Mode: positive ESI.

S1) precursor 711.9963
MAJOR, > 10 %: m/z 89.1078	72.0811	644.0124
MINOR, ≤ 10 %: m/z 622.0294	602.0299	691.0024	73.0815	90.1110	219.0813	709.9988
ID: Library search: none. No formula scored well. Low-mass fragments fit 89.1078 C4H13N2+, 72.0811 C4H10N+. Elutes at 13 s.

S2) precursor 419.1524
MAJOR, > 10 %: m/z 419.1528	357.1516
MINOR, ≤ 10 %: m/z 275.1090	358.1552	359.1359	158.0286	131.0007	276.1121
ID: C16H28NaO11+; most likely C16H28O11 as [M+Na]+. No structure assigned. Likely class: Fatty Acyls. A better scan would help confirm this. Elutes at 183 s.
Candidates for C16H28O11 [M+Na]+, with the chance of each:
  13% CCC(C)C(=O)OC1OC(COC2OCC(O)C(O)C2O)C(O)C(O)C1O
  5% 1-(3-Methylbutanoyl)-6-apiosylglucose, CC(C)CC(=O)OC1OC(COC2OCC(O)(CO)C2O)C(O)C(O)C1O
  82% other
Fragment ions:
  357.1516: C15H26NaO8+ (CH2O3 lost)
  419.1528: precursor

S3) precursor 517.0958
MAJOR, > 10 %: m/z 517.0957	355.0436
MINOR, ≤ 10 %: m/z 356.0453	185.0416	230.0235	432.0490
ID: [M+Na]+ of C22H22O13; probably Patulitrin, COc1c(OC2OC(CO)C(O)C(O)C2O)cc2oc(-c3ccc(O)c(O)c3)c(O)c(=O)c2c1O or a near isomer. Elutes at 194 s.
Fragment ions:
  185.0416: C6H10NaO5+
  355.0436: C16H12NaO8+
  517.0957: precursor

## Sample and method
Source given for the study: food metagenome
Acquired on: maXis
Study design: A reference collection of about 3500 food and beverage samples from the Global FoodOmics Project, analysed by untargeted LC-MS/MS to support a food-specific spectral search tool. The runs are not arranged as a controlled experiment with comparison groups.
Sample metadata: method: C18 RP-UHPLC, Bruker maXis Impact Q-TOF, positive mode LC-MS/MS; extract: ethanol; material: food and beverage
Dataset: Global Foodomics dataset 3500
